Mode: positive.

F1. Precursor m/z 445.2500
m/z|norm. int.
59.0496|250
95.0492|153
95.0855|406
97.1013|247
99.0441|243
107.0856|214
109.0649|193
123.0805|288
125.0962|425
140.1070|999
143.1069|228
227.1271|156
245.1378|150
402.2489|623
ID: Small ions: 107.0856 C8H11+, 97.1013 C7H13+, 95.0855 C7H11+, 59.0496 C3H7O+. No confident formula. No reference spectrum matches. tR 3.3 min.

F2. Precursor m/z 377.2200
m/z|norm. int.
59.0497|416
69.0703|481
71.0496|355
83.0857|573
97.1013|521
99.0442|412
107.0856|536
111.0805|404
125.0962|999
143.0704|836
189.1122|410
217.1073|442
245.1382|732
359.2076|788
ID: Small ions: 107.0856 C8H11+, 97.1013 C7H13+, 83.0857 C6H11+, 71.0496 C4H7O+, 69.0703 C5H9+, 59.0497 C3H7O+. Candidate ion formulas, none certain: C17H34N2O5P+, score 0.42; C19H29N4O4+, score 0.11. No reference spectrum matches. tR 3.3 min.

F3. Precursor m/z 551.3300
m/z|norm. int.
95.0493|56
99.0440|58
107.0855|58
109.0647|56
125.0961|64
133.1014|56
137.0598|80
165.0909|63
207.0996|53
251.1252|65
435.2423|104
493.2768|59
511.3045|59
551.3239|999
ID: Small ions: 107.0855 C8H11+. No confident formula. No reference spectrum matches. tR 3.3 min.

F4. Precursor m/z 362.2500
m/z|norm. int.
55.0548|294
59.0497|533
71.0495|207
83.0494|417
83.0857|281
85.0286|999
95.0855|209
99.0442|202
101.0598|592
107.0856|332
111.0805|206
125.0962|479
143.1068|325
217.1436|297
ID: Small ions: 107.0856 C8H11+, 95.0855 C7H11+, 85.0286 C4H5O2+, 83.0857 C6H11+, 71.0495 C4H7O+, 59.0497 C3H7O+, 55.0548 C4H7+. No confident formula. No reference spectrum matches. tR 3.3 min.

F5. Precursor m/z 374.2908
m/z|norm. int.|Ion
59.0497|151|C3H7O+
71.0495|160|C4H7O+
105.0700|161|C8H9+
107.0856|281|C8H11+
125.0962|296|
127.1118|287|C8H15O+
155.1068|289|C9H15O2+
175.1483|257|C13H19+
189.1277|184|C13H17O+
193.1588|593|C13H21O+
211.1695|999|C13H23O2+
275.2003|252|C18H27O2+ (C2H13NO3 lost)
293.2107|784|C18H29O3+ (C2H11NO2 lost)
311.2212|993|C18H31O4+ (C2H9NO lost)
ID: Ion formula probably C20H40NO5+. A better scan would help confirm this. tR 3.4 min.

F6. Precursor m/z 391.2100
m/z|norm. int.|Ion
57.0704|33|C4H9+
71.0859|49|C5H11+
95.0855|28|C7H11+
99.0442|42|C5H7O2+
107.0856|34|C8H11+
123.0804|31|
125.0962|62|
149.0235|330|C8H5O3+
167.0342|36|C8H7O4+
227.1278|62|C12H19O4+
235.0943|50|C11H16NaO4+
251.1254|201|C12H20NaO4+
373.1971|62|C20H30NaO5+ (H2O lost)
391.2098|999|precursor
ID: C20H32NaO6+; most likely C20H32O6 as [M+Na]+. No structure assigned. tR 3.4 min.

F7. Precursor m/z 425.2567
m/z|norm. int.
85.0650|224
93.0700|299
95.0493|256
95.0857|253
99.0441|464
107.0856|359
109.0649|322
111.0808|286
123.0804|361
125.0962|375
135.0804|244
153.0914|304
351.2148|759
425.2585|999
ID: Small ions: 111.0808 C7H11O+, 107.0856 C8H11+, 95.0857 C7H11+, 93.0700 C7H9+. No confident formula. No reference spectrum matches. tR 3.4 min.

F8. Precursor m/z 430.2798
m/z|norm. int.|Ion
81.0701|332|C6H9+
95.0857|358|C7H11+
97.1013|496|C7H13+
99.0442|519|C5H7O2+
107.0856|433|C8H11+
123.0805|500|
125.0962|999|
127.1119|324|C8H15O+
139.0753|393|C8H11O2+
143.1067|431|C8H15O2+
151.0755|342|C9H11O2+
153.0912|338|C9H13O2+
209.1172|362|C12H17O3+
377.2319|446|C22H33O5+ (2 H2O + NH3 lost)
ID: C22H40NO7+; most likely C22H36O7 as [M+NH4]+. No structure assigned. tR 3.4 min.

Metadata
Source: Homo sapiens
Instrument: Q Exactive
Sample metadata: clinical group: healthy; material: nasal cavity; extract: ethanol-water (9:1); method: C18 positive ESI, Q Exactive
Dataset: Amerindians UrbanizationGradient
Keywords: feces, urine, skin, urban
